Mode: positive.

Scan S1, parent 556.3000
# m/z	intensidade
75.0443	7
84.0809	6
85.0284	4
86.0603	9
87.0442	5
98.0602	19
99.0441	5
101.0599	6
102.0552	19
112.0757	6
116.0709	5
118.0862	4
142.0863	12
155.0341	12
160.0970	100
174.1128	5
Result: By mass alone: 160.0970 C7H14NO3+, 155.0341 C7H7O4+, 142.0863 C7H12NO2+, 112.0757 C6H10NO+, 102.0552 C4H8NO2+, 101.0599 C5H9O2+, 99.0441 C5H7O2+, 98.0602 C5H8NO+, 86.0603 C4H8NO+, 84.0809 C5H10N+, 75.0443 C3H7O2+. Ranked ion formulas (unconfirmed): C28H43N3NaO7+ 0.09. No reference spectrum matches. Retention time: 3.3 min.

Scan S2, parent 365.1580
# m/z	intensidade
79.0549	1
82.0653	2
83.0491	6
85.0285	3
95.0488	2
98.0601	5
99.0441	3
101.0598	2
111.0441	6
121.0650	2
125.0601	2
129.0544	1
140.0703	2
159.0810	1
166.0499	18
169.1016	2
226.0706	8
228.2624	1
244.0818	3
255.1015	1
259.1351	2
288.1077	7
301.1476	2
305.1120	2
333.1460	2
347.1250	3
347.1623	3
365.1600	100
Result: By mass alone: 169.1016 C13H13+, 129.0544 C6H9O3+, 125.0601 C7H9O2+, 121.0650 C8H9O+, 111.0441 C6H7O2+, 101.0598 C5H9O2+, 99.0441 C5H7O2+, 98.0601 C5H8NO+, 85.0285 C4H5O2+, 83.0491 C5H7O+, 82.0653 C5H8N+, 79.0549 C6H7+. No confident formula. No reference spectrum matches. Retention time: 3.3 min.

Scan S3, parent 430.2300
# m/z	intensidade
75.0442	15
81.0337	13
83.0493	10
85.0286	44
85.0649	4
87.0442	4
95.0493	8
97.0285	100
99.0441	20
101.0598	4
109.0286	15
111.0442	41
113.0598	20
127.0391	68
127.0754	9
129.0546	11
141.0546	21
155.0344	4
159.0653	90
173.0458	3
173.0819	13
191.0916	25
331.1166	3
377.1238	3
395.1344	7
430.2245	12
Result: Best ion formula, uncertain: C17H36NO11+. Confidence 0.83. Retention time: 3.3 min.
Assigned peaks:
75.0442 C3H7O2+
81.0337 C5H5O+
83.0493 C5H7O+
85.0286 C4H5O2+
87.0442 C4H7O2+
95.0493 C6H7O+
97.0285 C5H5O2+
99.0441 C5H7O2+
109.0286 C6H5O2+
111.0442 C6H7O2+
113.0598 C6H9O2+
127.0391 C6H7O3+
127.0754 C7H11O2+
129.0546 C6H9O3+
141.0546 C7H9O3+
155.0344 C7H7O4+
159.0653 C7H11O4+
173.0819 C8H13O4+
191.0916 C8H15O5+
430.2245 precursor

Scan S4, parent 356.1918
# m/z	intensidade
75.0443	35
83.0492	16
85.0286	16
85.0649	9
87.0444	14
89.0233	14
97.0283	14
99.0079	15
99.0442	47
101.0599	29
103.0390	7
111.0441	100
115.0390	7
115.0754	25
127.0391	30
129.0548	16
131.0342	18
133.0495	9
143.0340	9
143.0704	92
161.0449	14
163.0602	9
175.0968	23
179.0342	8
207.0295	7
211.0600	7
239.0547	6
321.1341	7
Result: Ranked ion formulas (unconfirmed): C14H30NO9+ 0.89. The first would be C14H26O9 as [M+NH4]+. Assuming C14H30NO9+: fragment formulas: 179.0342 C9H7O4+, 175.0968 C8H15O4+, 163.0602 C6H11O5+, 161.0449 C6H9O5+, 143.0704 C7H11O3+, 143.0340 C6H7O4+, 133.0495 C5H9O4+, 131.0342 C5H7O4+, 129.0548 C6H9O3+, 127.0391 C6H7O3+, 115.0754 C6H11O2+, 115.0390 C5H7O3+, 111.0441 C6H7O2+, 103.0390 C4H7O3+, 101.0599 C5H9O2+, 99.0442 C5H7O2+, 99.0079 C4H3O3+, 97.0283 C5H5O2+, 89.0233 C3H5O3+, 87.0444 C4H7O2+, 85.0649 C5H9O+, 85.0286 C4H5O2+, 83.0492 C5H7O+, 75.0443 C3H7O2+. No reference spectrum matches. Retention time: 3.3 min.

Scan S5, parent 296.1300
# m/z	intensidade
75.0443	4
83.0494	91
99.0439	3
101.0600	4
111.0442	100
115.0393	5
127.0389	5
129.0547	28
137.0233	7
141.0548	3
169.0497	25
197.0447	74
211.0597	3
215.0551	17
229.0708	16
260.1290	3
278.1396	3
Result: By mass alone: 129.0547 C6H9O3+, 127.0389 C6H7O3+, 111.0442 C6H7O2+, 83.0494 C5H7O+. No confident formula. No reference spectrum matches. Retention time: 3.4 min.

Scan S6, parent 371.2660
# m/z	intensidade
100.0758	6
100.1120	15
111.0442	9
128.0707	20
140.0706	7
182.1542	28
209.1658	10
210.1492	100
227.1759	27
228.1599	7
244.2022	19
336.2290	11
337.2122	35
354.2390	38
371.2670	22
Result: [M+H]+ of C18H34N4O4, probably N'-[6-[(6-amino-6-oxohexanoyl)amino]hexyl]hexanediamide, NC(=O)CCCCC(=O)NCCCCCCNC(=O)CCCCC(N)=O. Confidence 0.76. Retention time: 3.4 min.
Ranked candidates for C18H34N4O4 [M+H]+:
0.76 N'-[6-[(6-amino-6-oxohexanoyl)amino]hexyl]hexanediamide, NC(=O)CCCCC(=O)NCCCCCCNC(=O)CCCCC(N)=O
0.24 none of these
Assigned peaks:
100.0758 C5H10NO+
100.1120 C6H14N+
111.0442 C6H7O2+
128.0707 C6H10NO2+
140.0706 C7H10NO2+
182.1542 C11H20NO+
209.1658 C12H21N2O+
210.1492 C12H20NO2+
227.1759 C12H23N2O2+
228.1599 C12H22NO3+
244.2022 C12H26N3O2+
336.2290 C18H30N3O3+
354.2390 C18H32N3O4+
371.2670 precursor

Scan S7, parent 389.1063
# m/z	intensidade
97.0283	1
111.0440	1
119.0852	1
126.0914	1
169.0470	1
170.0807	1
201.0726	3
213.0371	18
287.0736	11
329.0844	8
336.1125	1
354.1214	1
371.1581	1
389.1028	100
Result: Mass differences fit C2H4O2 to 329.0844. By mass alone: 111.0440 C6H7O2+. No confident formula. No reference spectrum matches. Retention time: 3.4 min.

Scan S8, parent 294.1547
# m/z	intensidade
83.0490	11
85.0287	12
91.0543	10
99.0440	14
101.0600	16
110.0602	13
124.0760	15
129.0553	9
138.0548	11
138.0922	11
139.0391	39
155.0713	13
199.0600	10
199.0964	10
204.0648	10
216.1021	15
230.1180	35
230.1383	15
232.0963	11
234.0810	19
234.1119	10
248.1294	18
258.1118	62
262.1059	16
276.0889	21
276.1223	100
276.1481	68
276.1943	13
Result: Best ion formula, uncertain: C12H24NO7+. The call may need more than this one scan. Retention time: 3.4 min.

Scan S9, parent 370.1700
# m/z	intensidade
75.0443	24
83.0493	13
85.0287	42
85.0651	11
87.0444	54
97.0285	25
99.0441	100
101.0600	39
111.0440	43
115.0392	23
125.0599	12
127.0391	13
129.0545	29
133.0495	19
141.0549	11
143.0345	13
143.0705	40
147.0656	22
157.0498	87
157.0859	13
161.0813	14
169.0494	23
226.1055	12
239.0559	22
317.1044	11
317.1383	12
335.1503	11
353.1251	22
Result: By mass alone: 161.0813 C7H13O4+, 157.0859 C8H13O3+, 157.0498 C7H9O4+, 147.0656 C6H11O4+, 143.0705 C7H11O3+, 141.0549 C7H9O3+, 129.0545 C6H9O3+, 127.0391 C6H7O3+, 125.0599 C7H9O2+, 115.0392 C5H7O3+, 111.0440 C6H7O2+, 101.0600 C5H9O2+, 99.0441 C5H7O2+, 97.0285 C5H5O2+, 87.0444 C4H7O2+, 85.0651 C5H9O+, 85.0287 C4H5O2+, 83.0493 C5H7O+, 75.0443 C3H7O2+. No confident formula. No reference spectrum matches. Retention time: 3.4 min.

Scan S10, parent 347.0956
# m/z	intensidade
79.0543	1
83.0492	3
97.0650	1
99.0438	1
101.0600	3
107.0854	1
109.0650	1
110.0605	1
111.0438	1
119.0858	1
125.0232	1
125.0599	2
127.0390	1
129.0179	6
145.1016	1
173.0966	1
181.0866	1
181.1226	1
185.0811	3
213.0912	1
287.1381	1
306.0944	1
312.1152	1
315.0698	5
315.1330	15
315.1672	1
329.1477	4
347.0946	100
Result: Ion C12H20NaO10+, likely [M+Na]+ of C12H20O10; structure open. Another ion of the same compound would help confirm this. Confidence 0.84. Retention time: 3.5 min.
Assigned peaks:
79.0543 C6H7+
83.0492 C5H7O+
97.0650 C6H9O+
99.0438 C5H7O2+
101.0600 C5H9O2+
107.0854 C8H11+
109.0650 C7H9O+
111.0438 C6H7O2+
119.0858 C9H11+
125.0232 C6H5O3+
125.0599 C7H9O2+
127.0390 C6H7O3+
129.0179 C5H5O4+
181.0866 C10H13O3+
185.0811 C9H13O4+
315.0698 C11H16NaO9+
347.0946 precursor

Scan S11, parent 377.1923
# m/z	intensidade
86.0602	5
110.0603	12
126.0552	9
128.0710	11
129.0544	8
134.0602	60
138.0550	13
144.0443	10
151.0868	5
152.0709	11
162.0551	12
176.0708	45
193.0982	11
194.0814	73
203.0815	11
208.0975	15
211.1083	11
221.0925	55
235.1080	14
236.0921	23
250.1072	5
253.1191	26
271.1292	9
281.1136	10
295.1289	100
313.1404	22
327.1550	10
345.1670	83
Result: Ion C16H29N2O8+, likely [M+H]+ of C16H28N2O8; structure open. Confidence 0.88. Retention time: 3.5 min.
Assigned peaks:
86.0602 C4H8NO+
110.0603 C6H8NO+
126.0552 C6H8NO2+
128.0710 C6H10NO2+
129.0544 C6H9O3+
134.0602 C8H8NO+
138.0550 C7H8NO2+
144.0443 C9H6NO+
151.0868 C8H11N2O+
152.0709 C8H10NO2+
162.0551 C9H8NO2+
176.0708 C10H10NO2+
193.0982 C10H13N2O2+
194.0814 C10H12NO3+
203.0815 C11H11N2O2+
211.1083 C10H15N2O3+
250.1072 C13H16NO4+
271.1292 C12H19N2O5+
281.1136 C13H17N2O5+
295.1289 C14H19N2O5+
313.1404 C14H21N2O6+
327.1550 C15H23N2O6+
345.1670 C15H25N2O7+

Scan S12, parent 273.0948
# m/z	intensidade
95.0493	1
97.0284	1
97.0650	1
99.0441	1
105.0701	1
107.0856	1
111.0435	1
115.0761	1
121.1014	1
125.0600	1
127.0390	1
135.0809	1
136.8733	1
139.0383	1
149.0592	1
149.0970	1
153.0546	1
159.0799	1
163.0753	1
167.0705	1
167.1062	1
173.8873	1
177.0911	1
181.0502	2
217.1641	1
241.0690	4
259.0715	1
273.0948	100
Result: Best ion formula, uncertain: C10H18NaO7+. Another ion of the same compound would help confirm this. Confidence 0.68. Retention time: 3.5 min.
Assigned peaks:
95.0493 C6H7O+
97.0284 C5H5O2+
97.0650 C6H9O+
99.0441 C5H7O2+
105.0701 C8H9+
107.0856 C8H11+
111.0435 C6H7O2+
115.0761 C6H11O2+
121.1014 C9H13+
125.0600 C7H9O2+
127.0390 C6H7O3+
135.0809 C9H11O+
139.0383 C7H7O3+
149.0592 C9H9O2+
153.0546 C8H9O3+
167.0705 C9H11O3+
181.0502 C9H9O4+
241.0690 C9H14NaO6+
273.0948 precursor

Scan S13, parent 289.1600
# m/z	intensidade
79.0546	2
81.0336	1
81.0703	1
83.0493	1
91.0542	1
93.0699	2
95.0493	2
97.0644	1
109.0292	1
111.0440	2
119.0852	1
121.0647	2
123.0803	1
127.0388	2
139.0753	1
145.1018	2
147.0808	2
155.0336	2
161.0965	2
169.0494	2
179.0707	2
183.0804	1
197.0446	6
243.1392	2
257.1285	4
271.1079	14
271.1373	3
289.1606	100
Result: By mass alone: 145.1018 C11H13+, 123.0803 C8H11O+, 121.0647 C8H9O+, 119.0852 C9H11+, 111.0440 C6H7O2+, 95.0493 C6H7O+, 93.0699 C7H9+, 91.0542 C7H7+, 83.0493 C5H7O+, 81.0703 C6H9+, 81.0336 C5H5O+, 79.0546 C6H7+. No confident formula. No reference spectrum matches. Retention time: 3.5 min.

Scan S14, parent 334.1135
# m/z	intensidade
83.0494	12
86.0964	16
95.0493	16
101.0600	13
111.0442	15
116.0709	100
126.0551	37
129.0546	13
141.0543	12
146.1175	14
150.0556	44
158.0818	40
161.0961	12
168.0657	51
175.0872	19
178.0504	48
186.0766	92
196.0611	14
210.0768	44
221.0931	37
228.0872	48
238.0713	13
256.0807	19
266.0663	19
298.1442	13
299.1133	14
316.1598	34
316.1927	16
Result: Ion C13H20NO9+, likely [M+H]+ of C13H19NO9; structure open. Confidence 0.80. Retention time: 3.6 min.
Assigned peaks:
83.0494 C5H7O+
86.0964 C5H12N+
95.0493 C6H7O+
101.0600 C5H9O2+
111.0442 C6H7O2+
116.0709 C5H10NO2+
126.0551 C6H8NO2+
129.0546 C6H9O3+
141.0543 C7H9O3+
146.1175 C7H16NO2+
150.0556 C8H8NO2+
158.0818 C7H12NO3+
161.0961 C11H13O+
168.0657 C8H10NO3+
178.0504 C9H8NO3+
186.0766 C8H12NO4+
196.0611 C9H10NO4+
210.0768 C10H12NO4+
228.0872 C10H14NO5+
238.0713 C11H12NO5+
266.0663 C12H12NO6+

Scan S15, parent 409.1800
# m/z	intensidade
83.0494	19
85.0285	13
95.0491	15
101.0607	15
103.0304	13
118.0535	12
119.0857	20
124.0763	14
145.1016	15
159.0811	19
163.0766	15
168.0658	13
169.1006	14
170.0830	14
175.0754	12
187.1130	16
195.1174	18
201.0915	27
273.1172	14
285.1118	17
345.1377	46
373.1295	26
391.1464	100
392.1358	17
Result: By mass alone: 168.0658 C8H10NO3+, 145.1016 C11H13+, 124.0763 C7H10NO+, 119.0857 C9H11+, 95.0491 C6H7O+, 85.0285 C4H5O2+, 83.0494 C5H7O+. No confident formula. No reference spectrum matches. Retention time: 3.6 min.

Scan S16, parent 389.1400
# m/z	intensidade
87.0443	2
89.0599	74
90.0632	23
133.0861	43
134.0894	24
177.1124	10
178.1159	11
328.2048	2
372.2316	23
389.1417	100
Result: By mass alone: 133.0861 C6H13O3+, 89.0599 C4H9O2+. Possible markers: 133.0861 (polyethylene glycol unit), 89.0599 (polyethylene glycol unit). No confident formula. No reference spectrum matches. Retention time: 3.6 min.

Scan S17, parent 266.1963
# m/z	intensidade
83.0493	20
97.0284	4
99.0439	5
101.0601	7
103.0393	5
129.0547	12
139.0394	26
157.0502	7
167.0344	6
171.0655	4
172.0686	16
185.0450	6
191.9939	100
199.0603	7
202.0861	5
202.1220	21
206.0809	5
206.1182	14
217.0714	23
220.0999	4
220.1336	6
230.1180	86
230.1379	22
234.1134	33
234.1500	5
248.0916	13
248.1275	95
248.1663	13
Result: Best ion formula, uncertain: C12H28NO5+. Another ion of the same compound would help confirm this. Much of the strong signal is not assigned to this ion. Retention time: 3.6 min.

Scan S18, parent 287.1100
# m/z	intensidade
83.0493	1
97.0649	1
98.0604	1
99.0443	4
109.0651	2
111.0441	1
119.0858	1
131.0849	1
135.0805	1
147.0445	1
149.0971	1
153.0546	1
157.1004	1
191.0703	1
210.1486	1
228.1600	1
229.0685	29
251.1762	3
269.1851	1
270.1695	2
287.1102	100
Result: Best ion formula, uncertain: C11H20NaO7+. Another ion of the same compound would help confirm this. Confidence 0.62. Retention time: 3.6 min.
Assigned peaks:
83.0493 C5H7O+
99.0443 C5H7O2+
109.0651 C7H9O+
111.0441 C6H7O2+
229.0685 C8H14NaO6+
287.1102 precursor

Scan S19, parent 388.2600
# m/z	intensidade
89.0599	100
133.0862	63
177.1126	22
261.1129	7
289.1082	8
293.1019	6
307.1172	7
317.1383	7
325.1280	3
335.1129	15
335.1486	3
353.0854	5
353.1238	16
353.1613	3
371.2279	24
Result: By mass alone: 133.0862 C6H13O3+, 89.0599 C4H9O2+. Possible markers: 133.0862 (polyethylene glycol unit), 89.0599 (polyethylene glycol unit). No confident formula. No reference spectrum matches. Retention time: 3.7 min.

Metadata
Source given for the study: environmental samples
Instrument: Q Exactive
Setting: coral reef, Moorea
Material: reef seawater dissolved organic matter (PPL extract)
Extract: solid-phase extraction (PPL)
Data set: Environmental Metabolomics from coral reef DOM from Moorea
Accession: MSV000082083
